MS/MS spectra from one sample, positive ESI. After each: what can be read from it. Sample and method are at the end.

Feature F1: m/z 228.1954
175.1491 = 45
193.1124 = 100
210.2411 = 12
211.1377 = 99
Ion formula probably C13H26NO2+. A better scan would help confirm this. Some main peaks are unassigned, so the spectrum may be mixed. Observed at 593 s.

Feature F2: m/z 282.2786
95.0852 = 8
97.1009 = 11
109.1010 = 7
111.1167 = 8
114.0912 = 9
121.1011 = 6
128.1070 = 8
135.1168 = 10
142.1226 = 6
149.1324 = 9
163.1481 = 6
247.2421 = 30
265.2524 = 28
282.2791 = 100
A weak lead: FA 18:1 amide, C18H35NO, [M+H]+. (p = 0.53). Observed at 596 s.
Assigned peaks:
- 95.0852 C7H11+
- 97.1009 C7H13+
- 109.1010 C8H13+
- 111.1167 C8H15+
- 114.0912 C6H12NO+
- 121.1011 C9H13+
- 128.1070 C7H14NO+
- 135.1168 C10H15+
- 142.1226 C8H16NO+
- 149.1324 C11H17+
- 247.2421 C18H31+ (loss of H2O + NH3)
- 265.2524 C18H33O+ (loss of NH3)
- 282.2791 C18H36NO+ precursor

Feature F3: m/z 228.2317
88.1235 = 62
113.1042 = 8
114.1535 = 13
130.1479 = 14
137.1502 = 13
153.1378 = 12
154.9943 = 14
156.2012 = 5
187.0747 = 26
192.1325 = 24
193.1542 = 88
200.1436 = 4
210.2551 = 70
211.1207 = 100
Ion formula probably C14H30NO+. A better scan would help confirm this. Some main peaks are unassigned, so the spectrum may be mixed. Observed at 509 s.

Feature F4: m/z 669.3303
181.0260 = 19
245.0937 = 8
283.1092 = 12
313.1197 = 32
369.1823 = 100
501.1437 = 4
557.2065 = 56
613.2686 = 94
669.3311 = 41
Precursor loses C4H8 to 613.2686. Candidate ion formulas, none certain: C34H55O9P2+ 0.16. Observed at 524 s.

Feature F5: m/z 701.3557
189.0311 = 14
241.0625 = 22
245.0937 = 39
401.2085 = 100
Ion formula probably C35H59O10P2+. (p = 0.75). Observed at 512 s.
Assigned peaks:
- 189.0311 C7H10O4P+
- 241.0625 C11H14O4P+
- 245.0937 C11H18O4P+
- 401.2085 C20H34O6P+

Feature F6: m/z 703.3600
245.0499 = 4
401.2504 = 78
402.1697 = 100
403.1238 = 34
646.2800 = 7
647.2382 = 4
Ion formula probably C35H59O10P2+. What was isolated is the M+2 isotope of that ion. Observed at 515 s.

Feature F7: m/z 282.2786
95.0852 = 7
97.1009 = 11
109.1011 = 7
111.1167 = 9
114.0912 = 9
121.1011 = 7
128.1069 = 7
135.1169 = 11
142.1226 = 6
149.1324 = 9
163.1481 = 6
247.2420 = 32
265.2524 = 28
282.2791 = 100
A weak lead: FA 18:1 amide, C18H35NO, [M+H]+. (p = 0.61). Observed at 571 s.
Assigned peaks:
- 95.0852 C7H11+
- 97.1009 C7H13+
- 109.1011 C8H13+
- 111.1167 C8H15+
- 114.0912 C6H12NO+
- 121.1011 C9H13+
- 128.1069 C7H14NO+
- 135.1169 C10H15+
- 142.1226 C8H16NO+
- 149.1324 C11H17+
- 247.2420 C18H31+ (loss of H2O + NH3)
- 265.2524 C18H33O+ (loss of NH3)
- 282.2791 C18H36NO+ precursor

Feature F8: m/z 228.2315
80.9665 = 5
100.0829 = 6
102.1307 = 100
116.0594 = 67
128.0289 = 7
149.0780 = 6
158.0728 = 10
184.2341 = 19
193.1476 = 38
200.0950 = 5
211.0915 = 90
Ion formula probably C14H30NO+. Some main peaks are unassigned, so the spectrum may be mixed. Observed at 479 s.

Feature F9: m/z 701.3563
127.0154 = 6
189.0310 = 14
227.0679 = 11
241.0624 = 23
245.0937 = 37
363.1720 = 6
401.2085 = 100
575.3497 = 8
Ion formula probably C35H59O10P2+. (p = 0.56). Observed at 540 s.
Assigned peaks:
- 127.0154 C2H8O4P+
- 189.0310 C7H10O4P+
- 227.0679 C7H16O6P+
- 241.0624 C11H14O4P+
- 245.0937 C11H18O4P+
- 363.1720 C20H28O4P+
- 401.2085 C20H34O6P+
- 575.3497 C33H52O6P+

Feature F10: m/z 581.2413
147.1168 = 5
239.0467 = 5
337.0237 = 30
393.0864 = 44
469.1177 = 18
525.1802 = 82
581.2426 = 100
Precursor loses C4H8 to 525.1802. Small ions: 147.1168 C11H15+. Candidate ion formulas, none certain: C29H43O8P2+ 0.27. Observed at 480 s.

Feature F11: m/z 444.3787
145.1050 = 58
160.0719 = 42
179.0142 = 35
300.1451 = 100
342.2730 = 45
Ion formula probably C24H50N3O4+. A better scan would help confirm this. Observed at 583 s.

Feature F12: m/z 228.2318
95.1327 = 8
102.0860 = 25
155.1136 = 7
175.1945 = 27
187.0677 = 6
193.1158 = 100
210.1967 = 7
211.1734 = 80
Ion formula probably C14H30NO+. A better scan would help confirm this. Some main peaks are unassigned, so the spectrum may be mixed. Observed at 488 s.

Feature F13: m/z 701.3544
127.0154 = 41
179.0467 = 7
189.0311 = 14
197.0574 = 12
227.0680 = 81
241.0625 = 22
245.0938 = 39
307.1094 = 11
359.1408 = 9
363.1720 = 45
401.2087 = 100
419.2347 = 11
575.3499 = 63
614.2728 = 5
Ion formula probably C35H59O10P2+. (p = 0.56). Observed at 532 s.
Assigned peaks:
- 127.0154 C2H8O4P+
- 179.0467 C6H12O4P+
- 189.0311 C7H10O4P+
- 197.0574 C6H14O5P+
- 227.0680 C7H16O6P+
- 241.0625 C11H14O4P+
- 245.0938 C11H18O4P+
- 307.1094 C16H20O4P+
- 359.1408 C20H24O4P+
- 363.1720 C20H28O4P+
- 401.2087 C20H34O6P+
- 419.2347 C24H36O4P+
- 575.3499 C33H52O6P+

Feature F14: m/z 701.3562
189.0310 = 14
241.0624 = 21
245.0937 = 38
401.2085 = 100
Ion formula probably C35H59O10P2+. (p = 0.75). Observed at 522 s.
Assigned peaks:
- 189.0310 C7H10O4P+
- 241.0624 C11H14O4P+
- 245.0937 C11H18O4P+
- 401.2085 C20H34O6P+

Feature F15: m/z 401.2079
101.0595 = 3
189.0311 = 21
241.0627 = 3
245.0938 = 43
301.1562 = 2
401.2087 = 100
Candidate ion formulas, none certain: C20H34O6P+ 0.50. If C20H34O6P+: peaks explained: 301.1562 C15H26O4P+, 245.0938 C11H18O4P+, 241.0627 C11H14O4P+, 189.0311 C7H10O4P+, 101.0595 C5H9O2+. Observed at 520 s.

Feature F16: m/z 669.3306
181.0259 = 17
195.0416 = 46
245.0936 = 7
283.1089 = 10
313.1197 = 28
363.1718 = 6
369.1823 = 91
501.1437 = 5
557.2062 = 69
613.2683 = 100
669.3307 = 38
Precursor loses C4H8 to 613.2683. Candidate ion formulas, none certain: C34H55O9P2+ 0.09. Observed at 543 s.

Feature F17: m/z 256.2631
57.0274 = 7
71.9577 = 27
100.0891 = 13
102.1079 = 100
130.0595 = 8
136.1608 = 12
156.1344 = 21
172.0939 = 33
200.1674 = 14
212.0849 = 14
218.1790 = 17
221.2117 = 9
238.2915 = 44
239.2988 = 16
Ion formula probably C16H34NO+. A better scan would help confirm this. Some main peaks are unassigned, so the spectrum may be mixed. Observed at 571 s.

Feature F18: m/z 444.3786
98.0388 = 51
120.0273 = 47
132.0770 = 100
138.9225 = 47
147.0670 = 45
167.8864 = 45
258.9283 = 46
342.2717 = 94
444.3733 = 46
Ion formula probably C24H50N3O4+. A better scan would help confirm this. Observed at 592 s.

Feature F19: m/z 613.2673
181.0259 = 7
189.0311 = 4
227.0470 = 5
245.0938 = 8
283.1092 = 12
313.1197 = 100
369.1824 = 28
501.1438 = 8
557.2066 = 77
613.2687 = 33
Precursor loses C4H8 to 557.2066. Candidate ion formulas, none certain: C30H47O9P2+ 0.39. Observed at 534 s.

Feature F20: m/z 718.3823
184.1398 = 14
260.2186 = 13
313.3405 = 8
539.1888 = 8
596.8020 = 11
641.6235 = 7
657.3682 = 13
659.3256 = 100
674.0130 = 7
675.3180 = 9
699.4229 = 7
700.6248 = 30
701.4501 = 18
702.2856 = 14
Ion formula probably C35H62NO10P2+. Another ion of the same compound would help confirm this. Some main peaks are unassigned, so the spectrum may be mixed. Observed at 511 s.

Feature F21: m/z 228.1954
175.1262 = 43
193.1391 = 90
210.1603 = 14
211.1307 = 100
Ion formula probably C13H26NO2+. A better scan would help confirm this. Some main peaks are unassigned, so the spectrum may be mixed. Observed at 584 s.

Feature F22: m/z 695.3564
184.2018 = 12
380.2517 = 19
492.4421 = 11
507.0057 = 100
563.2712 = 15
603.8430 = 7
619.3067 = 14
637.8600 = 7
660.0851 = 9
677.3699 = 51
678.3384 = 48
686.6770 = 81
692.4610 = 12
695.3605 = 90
Ion formula probably C35H57N2O8P2+. Another ion of the same compound would help confirm this. Observed at 479 s.

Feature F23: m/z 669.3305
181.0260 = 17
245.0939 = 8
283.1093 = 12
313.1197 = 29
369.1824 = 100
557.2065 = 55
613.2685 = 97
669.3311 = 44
Precursor loses C4H8 to 613.2685. Candidate ion formulas, none certain: C34H55O9P2+ 0.11. Observed at 503 s.

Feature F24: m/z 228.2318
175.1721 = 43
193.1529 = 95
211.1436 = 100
Ion formula probably C14H30NO+. A better scan would help confirm this. Some main peaks are unassigned, so the spectrum may be mixed. Observed at 615 s.

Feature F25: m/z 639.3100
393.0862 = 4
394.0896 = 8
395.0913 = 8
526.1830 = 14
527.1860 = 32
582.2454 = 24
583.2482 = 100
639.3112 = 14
Precursor loses C4H8 to 583.2482. Candidate ion formulas, none certain: C31H47N2O12+ 0.08. Observed at 480 s.

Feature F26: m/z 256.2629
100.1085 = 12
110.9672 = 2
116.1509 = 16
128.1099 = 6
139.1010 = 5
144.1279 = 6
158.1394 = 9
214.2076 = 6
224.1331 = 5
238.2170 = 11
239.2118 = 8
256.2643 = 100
Ion formula probably C16H34NO+. A better scan would help confirm this. Observed at 562 s.

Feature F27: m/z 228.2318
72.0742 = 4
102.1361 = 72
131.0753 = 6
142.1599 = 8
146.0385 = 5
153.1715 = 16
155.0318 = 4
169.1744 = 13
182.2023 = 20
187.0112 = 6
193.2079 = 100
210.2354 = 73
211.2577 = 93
Ion formula probably C14H30NO+. A better scan would help confirm this. Some main peaks are unassigned, so the spectrum may be mixed. Observed at 557 s.

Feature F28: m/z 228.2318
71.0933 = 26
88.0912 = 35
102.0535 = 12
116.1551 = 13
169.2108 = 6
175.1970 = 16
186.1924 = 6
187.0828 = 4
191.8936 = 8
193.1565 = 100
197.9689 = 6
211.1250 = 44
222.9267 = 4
Ion formula probably C14H30NO+. A better scan would help confirm this. Some main peaks are unassigned, so the spectrum may be mixed. Observed at 539 s.

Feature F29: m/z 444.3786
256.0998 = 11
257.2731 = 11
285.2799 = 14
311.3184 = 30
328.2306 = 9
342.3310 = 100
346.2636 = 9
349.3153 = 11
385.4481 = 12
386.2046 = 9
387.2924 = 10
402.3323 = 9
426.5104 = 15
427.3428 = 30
Ion formula probably C24H50N3O4+. A better scan would help confirm this. Observed at 592 s.

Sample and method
Acquired on: LTQ Velos ETD
Run type: pooled QC
Method: LC-MS/MS lipidomics, positive mode
Title: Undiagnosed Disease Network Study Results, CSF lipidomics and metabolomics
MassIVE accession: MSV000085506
